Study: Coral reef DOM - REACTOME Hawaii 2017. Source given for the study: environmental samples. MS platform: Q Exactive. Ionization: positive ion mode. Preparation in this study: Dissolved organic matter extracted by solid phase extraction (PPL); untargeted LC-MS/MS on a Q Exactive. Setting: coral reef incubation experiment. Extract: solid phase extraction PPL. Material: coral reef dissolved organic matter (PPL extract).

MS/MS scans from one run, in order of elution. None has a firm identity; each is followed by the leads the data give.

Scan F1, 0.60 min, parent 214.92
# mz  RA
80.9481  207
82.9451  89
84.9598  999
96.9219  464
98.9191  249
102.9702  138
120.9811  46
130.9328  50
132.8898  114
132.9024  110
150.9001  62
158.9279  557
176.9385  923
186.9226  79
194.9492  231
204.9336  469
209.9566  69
Reads as inorganic or metal-containing ion. (p = 0.80)

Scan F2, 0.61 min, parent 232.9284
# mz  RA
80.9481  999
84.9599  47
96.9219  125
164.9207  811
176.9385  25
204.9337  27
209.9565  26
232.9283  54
Reads as inorganic or metal-containing ion. (p = 0.80)

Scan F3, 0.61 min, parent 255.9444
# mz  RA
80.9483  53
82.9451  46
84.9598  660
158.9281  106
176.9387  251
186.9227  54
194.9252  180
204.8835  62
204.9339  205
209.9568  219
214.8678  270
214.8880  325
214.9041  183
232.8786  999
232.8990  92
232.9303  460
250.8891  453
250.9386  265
Reads as inorganic or metal-containing ion. (p = 0.80)

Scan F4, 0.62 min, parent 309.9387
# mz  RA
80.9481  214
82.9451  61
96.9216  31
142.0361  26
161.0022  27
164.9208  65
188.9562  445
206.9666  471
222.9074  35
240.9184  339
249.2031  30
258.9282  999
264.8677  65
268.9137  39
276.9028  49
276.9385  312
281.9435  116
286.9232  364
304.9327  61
Reads as inorganic or metal-containing ion. (p = 0.80)

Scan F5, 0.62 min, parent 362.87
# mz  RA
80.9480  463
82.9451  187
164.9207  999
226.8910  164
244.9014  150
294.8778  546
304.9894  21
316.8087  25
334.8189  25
Reads as inorganic or metal-containing ion. (p = 0.65)

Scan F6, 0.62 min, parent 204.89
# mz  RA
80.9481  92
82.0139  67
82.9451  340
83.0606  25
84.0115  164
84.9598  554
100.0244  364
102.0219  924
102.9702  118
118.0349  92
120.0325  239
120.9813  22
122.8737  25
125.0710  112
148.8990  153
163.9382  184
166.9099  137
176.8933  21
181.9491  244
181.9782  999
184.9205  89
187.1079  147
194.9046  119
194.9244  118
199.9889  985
Reads as inorganic or metal-containing ion. A better scan would help confirm this. (p = 0.66)

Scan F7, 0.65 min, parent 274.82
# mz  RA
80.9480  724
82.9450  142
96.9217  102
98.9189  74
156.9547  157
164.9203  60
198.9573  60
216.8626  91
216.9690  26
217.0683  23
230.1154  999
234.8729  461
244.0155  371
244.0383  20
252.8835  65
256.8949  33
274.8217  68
Reads as inorganic or metal-containing ion. (p = 0.65)

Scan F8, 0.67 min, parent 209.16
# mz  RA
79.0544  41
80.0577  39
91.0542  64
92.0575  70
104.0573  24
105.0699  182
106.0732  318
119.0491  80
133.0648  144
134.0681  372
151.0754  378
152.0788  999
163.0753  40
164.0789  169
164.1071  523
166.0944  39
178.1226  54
Unknown.

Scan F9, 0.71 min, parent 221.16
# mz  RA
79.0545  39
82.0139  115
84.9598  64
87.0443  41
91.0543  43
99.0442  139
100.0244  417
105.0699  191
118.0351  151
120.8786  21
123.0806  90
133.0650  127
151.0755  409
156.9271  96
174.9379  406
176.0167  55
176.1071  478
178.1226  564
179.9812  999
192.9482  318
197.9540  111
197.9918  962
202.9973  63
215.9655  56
Unknown.

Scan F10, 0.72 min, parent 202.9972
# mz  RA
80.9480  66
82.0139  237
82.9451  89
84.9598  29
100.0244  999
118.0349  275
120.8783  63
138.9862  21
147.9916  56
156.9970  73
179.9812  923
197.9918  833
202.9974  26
Reads as magnesium adduct ion (MgC4H7N2O4S+). (p = 0.50)

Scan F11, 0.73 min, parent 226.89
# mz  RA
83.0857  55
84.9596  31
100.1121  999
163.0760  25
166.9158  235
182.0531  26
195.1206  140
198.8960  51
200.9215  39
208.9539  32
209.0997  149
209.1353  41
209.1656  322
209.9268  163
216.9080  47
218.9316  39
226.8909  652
Reads as inorganic or metal-containing ion. A better scan would help confirm this. (p = 0.75)

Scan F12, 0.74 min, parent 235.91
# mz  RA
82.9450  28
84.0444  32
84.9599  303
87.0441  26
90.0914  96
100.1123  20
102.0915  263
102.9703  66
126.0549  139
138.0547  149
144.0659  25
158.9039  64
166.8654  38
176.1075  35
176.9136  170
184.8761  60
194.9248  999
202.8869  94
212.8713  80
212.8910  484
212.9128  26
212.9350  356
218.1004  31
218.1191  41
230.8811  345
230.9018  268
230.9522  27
Unassigned.

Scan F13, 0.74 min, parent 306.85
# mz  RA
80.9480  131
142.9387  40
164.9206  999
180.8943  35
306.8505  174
Reads as inorganic or metal-containing ion. (p = 0.80)

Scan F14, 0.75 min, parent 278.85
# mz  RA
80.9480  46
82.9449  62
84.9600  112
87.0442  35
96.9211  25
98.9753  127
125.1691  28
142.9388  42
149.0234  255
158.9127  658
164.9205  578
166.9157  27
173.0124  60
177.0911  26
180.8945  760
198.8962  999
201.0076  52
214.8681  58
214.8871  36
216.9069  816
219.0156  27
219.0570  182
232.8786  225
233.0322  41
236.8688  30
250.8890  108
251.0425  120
Reads as inorganic or metal-containing ion. (p = 0.80)

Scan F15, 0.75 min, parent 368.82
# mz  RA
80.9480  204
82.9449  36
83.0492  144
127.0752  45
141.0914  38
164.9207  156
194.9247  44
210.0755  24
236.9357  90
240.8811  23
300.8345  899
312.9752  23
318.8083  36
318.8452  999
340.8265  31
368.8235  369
Reads as inorganic or metal-containing ion. (p = 0.80)

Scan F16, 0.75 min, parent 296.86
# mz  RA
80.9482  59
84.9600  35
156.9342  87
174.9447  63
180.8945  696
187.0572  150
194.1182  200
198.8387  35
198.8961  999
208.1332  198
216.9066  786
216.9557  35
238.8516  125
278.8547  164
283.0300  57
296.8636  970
Reads as inorganic or metal-containing ion. (p = 0.80)
